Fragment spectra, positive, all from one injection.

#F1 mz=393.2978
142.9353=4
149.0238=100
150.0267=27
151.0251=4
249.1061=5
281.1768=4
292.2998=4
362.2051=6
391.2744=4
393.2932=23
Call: Ion formula C22H42NaO4+; adduct and structure open. This scan alone may not settle the call. It comes off at 9.8 min.

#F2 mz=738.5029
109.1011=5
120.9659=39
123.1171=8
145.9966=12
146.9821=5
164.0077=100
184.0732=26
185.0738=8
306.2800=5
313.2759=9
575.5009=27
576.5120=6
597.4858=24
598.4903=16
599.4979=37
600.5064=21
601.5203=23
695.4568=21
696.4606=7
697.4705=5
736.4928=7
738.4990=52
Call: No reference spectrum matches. Formula: undetermined. Neutral losses: C2H8NO4P to 597.4858. Small ions: 123.1171 C9H15+, 109.1011 C8H13+. It comes off at 9.9 min.

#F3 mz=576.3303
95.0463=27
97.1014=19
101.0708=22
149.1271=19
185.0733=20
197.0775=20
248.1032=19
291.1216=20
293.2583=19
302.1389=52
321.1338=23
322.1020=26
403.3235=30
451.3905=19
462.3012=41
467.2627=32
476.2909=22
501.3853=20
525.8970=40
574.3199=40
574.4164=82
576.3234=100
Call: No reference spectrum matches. Formula: undetermined. Small ions: 101.0708 C4H9N2O+, 97.1014 C7H13+. It comes off at 9.9 min.

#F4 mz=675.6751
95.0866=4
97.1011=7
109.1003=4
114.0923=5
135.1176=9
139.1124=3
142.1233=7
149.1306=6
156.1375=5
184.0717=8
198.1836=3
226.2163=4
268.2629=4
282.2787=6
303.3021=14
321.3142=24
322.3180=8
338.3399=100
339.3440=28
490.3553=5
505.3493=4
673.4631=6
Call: Ion formula C44H87N2O2+; adduct and structure open. This scan alone may not settle the call. It comes off at 9.9 min.
Fragment ions: 97.1011 = C7H13+; 135.1176 = C10H15+; 142.1233 = C8H16NO+; 156.1375 = C9H18NO+; 226.2163 = C14H28NO+; 282.2787 = C18H36NO+; 321.3142 = C22H41O+; 338.3399 = C22H44NO+

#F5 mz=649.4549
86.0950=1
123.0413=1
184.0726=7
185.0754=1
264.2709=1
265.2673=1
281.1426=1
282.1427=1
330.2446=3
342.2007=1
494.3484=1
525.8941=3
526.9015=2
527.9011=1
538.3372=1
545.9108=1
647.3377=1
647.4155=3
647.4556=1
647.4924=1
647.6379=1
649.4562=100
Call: Ion formula probably C33H66N2O8P+. It comes off at 10.0 min.

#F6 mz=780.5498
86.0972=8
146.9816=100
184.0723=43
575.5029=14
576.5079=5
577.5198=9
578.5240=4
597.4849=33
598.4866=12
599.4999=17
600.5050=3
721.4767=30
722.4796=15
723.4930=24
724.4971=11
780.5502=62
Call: C42H80NNaO8P+; most likely C42H80NO8P as [M+Na]+. No structure assigned. It comes off at 10.1 min.
Fragment ions: 86.0972 = C5H12N+; 146.9816 = C2H5NaO4P+; 577.5198 = C37H69O4+; 721.4767 = C39H71NaO8P+ (C3H9N lost); 723.4930 = C39H73NaO8P+ (C3H7N lost); 780.5502 = precursor

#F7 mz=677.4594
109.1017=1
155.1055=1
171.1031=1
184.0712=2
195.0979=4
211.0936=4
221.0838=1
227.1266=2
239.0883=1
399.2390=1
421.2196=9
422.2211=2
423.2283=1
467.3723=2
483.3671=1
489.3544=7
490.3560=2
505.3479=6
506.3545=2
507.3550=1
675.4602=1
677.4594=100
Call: Ion formula probably C37H66NaO9+. It comes off at 10.1 min.
Fragment ions: 109.1017 = C8H13+; 155.1055 = C9H15O2+; 211.0936 = C9H16NaO4+; 227.1266 = C12H19O4+; 239.0883 = C10H16NaO5+; 399.2390 = C21H35O7+; 421.2196 = C21H34NaO7+; 489.3544 = C28H50NaO5+; 505.3479 = C28H50NaO6+; 677.4594 = precursor

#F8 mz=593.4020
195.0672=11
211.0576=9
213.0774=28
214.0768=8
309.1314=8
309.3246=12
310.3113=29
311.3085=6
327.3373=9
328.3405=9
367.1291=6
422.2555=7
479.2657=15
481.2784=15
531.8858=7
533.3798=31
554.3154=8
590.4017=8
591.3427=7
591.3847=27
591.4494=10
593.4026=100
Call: Ion formula probably C32H58NaO8+. This scan alone may not settle the call. It comes off at 10.1 min.

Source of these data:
Instrument: impact
Run type: medium control
Time: 72 h
Medium: Soothill artificial sputum medium
Setting: static 24-well plate, 37 C
Dataset: Artificial Sputum Medium Formulation Impacts Psuedomonas aeruginosa Chemotype
Accession: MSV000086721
